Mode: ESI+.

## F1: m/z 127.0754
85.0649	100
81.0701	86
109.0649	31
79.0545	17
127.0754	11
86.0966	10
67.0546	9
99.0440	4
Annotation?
Precursor loses H2O to 109.0649, C2H2O to 85.0649, CH2O2 to 81.0701. Low-mass fragments fit 81.0701 C6H9+, 79.0545 C6H7+, 67.0546 C5H7+. Elutes at 1.9 min.

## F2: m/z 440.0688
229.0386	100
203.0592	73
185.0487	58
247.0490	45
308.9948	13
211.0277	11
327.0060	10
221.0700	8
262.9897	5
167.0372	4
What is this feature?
Unassigned. Elutes at 1.9 min.

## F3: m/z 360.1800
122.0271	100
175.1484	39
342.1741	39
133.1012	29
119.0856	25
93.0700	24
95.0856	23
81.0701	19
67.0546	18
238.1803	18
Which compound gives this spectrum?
Low-mass fragments fit 133.1012 C10H13+, 119.0856 C9H11+, 95.0856 C7H11+, 93.0700 C7H9+, 81.0701 C6H9+, 67.0546 C5H7+. Elutes at 2.8 min.

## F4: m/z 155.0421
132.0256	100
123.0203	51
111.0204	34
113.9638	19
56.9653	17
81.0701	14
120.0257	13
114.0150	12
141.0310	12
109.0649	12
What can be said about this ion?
Low-mass fragments fit 81.0701 C6H9+. Elutes at 1.0 min.

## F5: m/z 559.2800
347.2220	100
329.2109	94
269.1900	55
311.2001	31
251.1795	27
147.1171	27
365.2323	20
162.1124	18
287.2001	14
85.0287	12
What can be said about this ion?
Low-mass fragments fit 147.1171 C11H15+, 85.0287 C4H5O2+. Elutes at 2.5 min.

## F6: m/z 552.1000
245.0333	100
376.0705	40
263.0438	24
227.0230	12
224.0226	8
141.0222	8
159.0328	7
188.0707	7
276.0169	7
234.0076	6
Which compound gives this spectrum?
Ranked ion formulas (unconfirmed): C15H28N3O15P2+ 0.64. Precursor loses C6H8O6 to 376.0705. Elutes at 1.0 min.

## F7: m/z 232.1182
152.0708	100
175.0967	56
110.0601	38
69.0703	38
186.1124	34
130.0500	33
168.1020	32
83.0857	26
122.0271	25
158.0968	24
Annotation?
[M+H]+ of C10H17NO5, probably Suberyl glycine, O=C(O)CCCCCCC(=O)NCC(=O)O. Elutes at 1.8 min.
Annotated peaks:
  69.0703 C5H9+
  83.0857 C6H11+
  110.0601 C6H8NO+
  130.0500 C5H8NO3+
  152.0708 C8H10NO2+ (C2H8O3 lost)
  168.1020 C9H14NO2+ (CH2O2 + H2O lost)
  175.0967 C8H15O4+ (C2H3NO lost)
  186.1124 C9H16NO3+ (CH2O2 lost)
Ranked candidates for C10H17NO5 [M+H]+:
  Suberyl glycine, O=C(O)CCCCCCC(=O)NCC(=O)O, p=77%
  none of these, p=23%

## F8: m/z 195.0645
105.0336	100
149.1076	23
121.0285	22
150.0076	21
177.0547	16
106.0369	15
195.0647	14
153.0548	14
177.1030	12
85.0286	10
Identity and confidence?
Ion C10H11O4+, likely [M+H]+ of C10H10O4; structure open. Elutes at 2.1 min.
Annotated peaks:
  85.0286 C4H5O2+
  105.0336 C7H5O+ (C3H6O3 lost)
  121.0285 C7H5O2+ (C3H6O2 lost)
  153.0548 C8H9O3+ (C2H2O lost)
  177.0547 C10H9O3+ (H2O lost)
  195.0647 C10H11O4+ precursor

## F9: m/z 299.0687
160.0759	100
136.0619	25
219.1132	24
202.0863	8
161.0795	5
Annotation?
Tentatively CC(=O)NCCc1c[nH]c2ccc(OS(=O)(=O)O)cc12 (C12H14N2O5S, [M+H]+). Likely class: Organic sulfuric acids and derivatives. Elutes at 1.1 min.
Annotated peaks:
  160.0759 C10H10NO+
  202.0863 C12H12NO2+ (H3NO3S lost)
  219.1132 C12H15N2O2+ (SO3 lost)
Ranked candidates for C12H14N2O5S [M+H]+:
  CC(=O)NCCc1c[nH]c2ccc(OS(=O)(=O)O)cc12, p=57%
  none of these, p=43%

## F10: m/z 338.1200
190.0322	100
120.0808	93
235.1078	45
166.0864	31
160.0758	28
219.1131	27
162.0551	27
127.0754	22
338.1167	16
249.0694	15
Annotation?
Low-mass fragments fit 120.0808 C8H10N+. Elutes at 1.1 min.

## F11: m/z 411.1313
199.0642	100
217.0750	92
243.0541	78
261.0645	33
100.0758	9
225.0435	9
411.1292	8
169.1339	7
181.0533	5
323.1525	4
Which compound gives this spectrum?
Reads as metal adduct ion. Elutes at 2.4 min.

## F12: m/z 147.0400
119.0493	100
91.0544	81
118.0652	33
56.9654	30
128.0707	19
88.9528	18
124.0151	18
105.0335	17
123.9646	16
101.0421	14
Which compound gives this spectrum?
Low-mass fragments fit 91.0544 C7H7+. Elutes at 1.2 min.

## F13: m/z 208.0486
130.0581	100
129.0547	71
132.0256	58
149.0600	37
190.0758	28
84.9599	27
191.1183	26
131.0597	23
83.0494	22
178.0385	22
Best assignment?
Precursor loses CH2O to 178.0385. Elutes at 1.0 min.

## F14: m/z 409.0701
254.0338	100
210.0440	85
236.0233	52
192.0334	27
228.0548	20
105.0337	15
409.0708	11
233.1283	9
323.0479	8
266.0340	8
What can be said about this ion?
Ranked ion formulas (unconfirmed): C17H17N2O8S+ 0.40. Elutes at 1.4 min.

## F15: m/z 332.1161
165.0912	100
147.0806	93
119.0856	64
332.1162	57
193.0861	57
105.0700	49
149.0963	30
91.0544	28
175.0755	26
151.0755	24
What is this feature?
Ion C14H22NO6S+, likely [M+H]+ of C14H21NO6S; structure open. Elutes at 1.9 min.
Annotated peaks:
  91.0544 C7H7+
  105.0700 C8H9+
  119.0856 C9H11+
  147.0806 C10H11O+
  149.0963 C10H13O+
  151.0755 C9H11O2+
  165.0912 C10H13O2+
  175.0755 C11H11O2+
  193.0861 C11H13O3+
  332.1162 C14H22NO6S+ precursor

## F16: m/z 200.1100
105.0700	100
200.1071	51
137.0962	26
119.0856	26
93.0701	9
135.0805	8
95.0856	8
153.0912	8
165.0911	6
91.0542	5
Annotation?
Ranked ion formulas (unconfirmed): C10H18NOS+ 0.76. Under C10H18NOS+: fragments: 137.0962 C9H13O+, 135.0805 C9H11O+, 119.0856 C9H11+, 105.0700 C8H9+, 95.0856 C7H11+, 93.0701 C7H9+, 91.0542 C7H7+. Elutes at 2.0 min.

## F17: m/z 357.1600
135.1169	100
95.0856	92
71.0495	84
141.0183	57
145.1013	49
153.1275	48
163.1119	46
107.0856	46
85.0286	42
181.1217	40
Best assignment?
Ranked ion formulas (unconfirmed): C23H21N2O2+ 0.42. Low-mass fragments fit 145.1013 C11H13+, 135.1169 C10H15+, 107.0856 C8H11+, 95.0856 C7H11+, 85.0286 C4H5O2+, 71.0495 C4H7O+. Elutes at 2.7 min.

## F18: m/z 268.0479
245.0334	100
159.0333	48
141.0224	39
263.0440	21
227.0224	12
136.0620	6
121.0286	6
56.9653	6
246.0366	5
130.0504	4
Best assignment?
Reads as metal adduct ion. Elutes at 1.0 min.

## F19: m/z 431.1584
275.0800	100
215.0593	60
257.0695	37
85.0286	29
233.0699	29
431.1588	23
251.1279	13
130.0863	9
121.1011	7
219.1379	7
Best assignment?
Low-mass fragments fit 121.1011 C9H13+, 85.0286 C4H5O2+. Elutes at 2.3 min.

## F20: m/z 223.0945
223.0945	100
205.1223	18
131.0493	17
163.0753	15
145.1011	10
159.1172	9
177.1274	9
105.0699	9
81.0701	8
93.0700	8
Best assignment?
Low-mass fragments fit 145.1011 C11H13+, 93.0700 C7H9+, 81.0701 C6H9+. Elutes at 2.6 min.

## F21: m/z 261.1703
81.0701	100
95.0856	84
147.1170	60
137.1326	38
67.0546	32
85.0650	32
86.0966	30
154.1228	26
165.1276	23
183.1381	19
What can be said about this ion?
Low-mass fragments fit 137.1326 C10H17+, 95.0856 C7H11+, 86.0966 C5H12N+, 81.0701 C6H9+, 67.0546 C5H7+. Elutes at 2.5 min.

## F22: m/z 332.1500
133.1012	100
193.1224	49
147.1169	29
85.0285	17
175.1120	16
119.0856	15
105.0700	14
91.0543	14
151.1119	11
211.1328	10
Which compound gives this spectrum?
Ranked ion formulas (unconfirmed): C18H22NO5+ 0.86; C13H27NNaO5S+ 0.14. Under C18H22NO5+: peaks explained: 211.1328 C12H19O3+, 193.1224 C12H17O2+, 175.1120 C12H15O+, 151.1119 C10H15O+, 147.1169 C11H15+, 133.1012 C10H13+, 119.0856 C9H11+, 105.0700 C8H9+, 91.0543 C7H7+, 85.0285 C4H5O2+. Elutes at 2.5 min.

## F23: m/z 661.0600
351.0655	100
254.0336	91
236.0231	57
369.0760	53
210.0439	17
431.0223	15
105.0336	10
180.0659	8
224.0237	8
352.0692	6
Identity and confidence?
Ranked ion formulas (unconfirmed): C27H21N2O16S+ 0.12. Elutes at 1.4 min.

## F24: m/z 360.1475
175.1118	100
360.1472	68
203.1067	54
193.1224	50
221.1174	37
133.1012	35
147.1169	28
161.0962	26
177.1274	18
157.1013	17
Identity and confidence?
Ion C16H26NO6S+, likely [M+H]+ of C16H25NO6S; structure open. Elutes at 2.5 min.
Annotated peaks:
  133.1012 C10H13+
  147.1169 C11H15+
  157.1013 C12H13+
  161.0962 C11H13O+
  175.1118 C12H15O+
  177.1274 C12H17O+
  193.1224 C12H17O2+
  203.1067 C13H15O2+
  221.1174 C13H17O3+
  360.1472 C16H26NO6S+ precursor

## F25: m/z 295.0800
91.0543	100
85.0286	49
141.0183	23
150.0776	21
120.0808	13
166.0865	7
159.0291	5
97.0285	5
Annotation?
Low-mass fragments fit 120.0808 C8H10N+, 91.0543 C7H7+, 85.0286 C4H5O2+. Elutes at 2.0 min.

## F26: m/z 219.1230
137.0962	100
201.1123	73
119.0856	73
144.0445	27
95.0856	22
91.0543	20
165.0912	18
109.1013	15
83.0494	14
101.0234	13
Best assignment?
[M+H]+ of C10H18O5; a weak lead is 4-hydroxydecanedioic acid, O=C(O)CCCCCC(O)CCC(=O)O or something close to it. Elutes at 2.1 min.
Annotated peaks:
  83.0494 C5H7O+
  91.0543 C7H7+
  95.0856 C7H11+
  101.0234 C4H5O3+
  109.1013 C8H13+
  119.0856 C9H11+
  137.0962 C9H13O+ (CH6O4 lost)
  165.0912 C10H13O2+ (3 H2O lost)
  201.1123 C10H17O4+ (H2O lost)
Ranked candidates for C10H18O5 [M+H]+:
  Hydroxysebacic acid, O=C(O)CCCCCCC(O)CC(=O)O, p=30%
  4-hydroxydecanedioic acid, O=C(O)CCCCCC(O)CCC(=O)O, p=5%
  5-Hydroxysebacate, O=C(O)CCCCC(O)CCCC(=O)O, p=5%
  2-Hydroxydecanedioic acid, O=C(O)CCCCCCCC(O)C(=O)O, p=3%
  none of these, p=57%

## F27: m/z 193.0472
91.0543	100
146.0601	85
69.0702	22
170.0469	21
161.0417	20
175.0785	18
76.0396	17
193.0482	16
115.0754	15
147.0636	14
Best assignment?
The ion is C8H10NaO4+. This ion alone may not settle the call. Much of the strong signal is not assigned to this ion. Elutes at 1.8 min.

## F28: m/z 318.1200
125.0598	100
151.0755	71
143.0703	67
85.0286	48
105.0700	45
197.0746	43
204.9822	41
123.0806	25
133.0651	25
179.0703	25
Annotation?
Low-mass fragments fit 105.0700 C8H9+, 85.0286 C4H5O2+. Elutes at 1.3 min.

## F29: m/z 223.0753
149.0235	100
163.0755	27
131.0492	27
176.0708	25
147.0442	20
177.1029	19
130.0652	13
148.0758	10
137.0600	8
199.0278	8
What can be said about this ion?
Ion formula probably C15H11O2+. Much of the strong signal is not assigned to this ion. Elutes at 2.0 min.

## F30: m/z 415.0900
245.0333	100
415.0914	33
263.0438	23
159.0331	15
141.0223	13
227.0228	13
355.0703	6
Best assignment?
Reads as metal adduct ion. Elutes at 1.0 min.

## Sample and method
Source: Homo sapiens
Instrument: Q Exactive
Study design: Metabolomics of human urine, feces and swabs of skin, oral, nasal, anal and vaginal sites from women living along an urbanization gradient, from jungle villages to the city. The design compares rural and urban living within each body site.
Method: C18 positive ESI, Q Exactive
Extract: methanol
Material: urine
Clinical group: healthy
Data set: Amerindians UrbanizationGradient
Keywords: feces, urine, skin, urban
Accession: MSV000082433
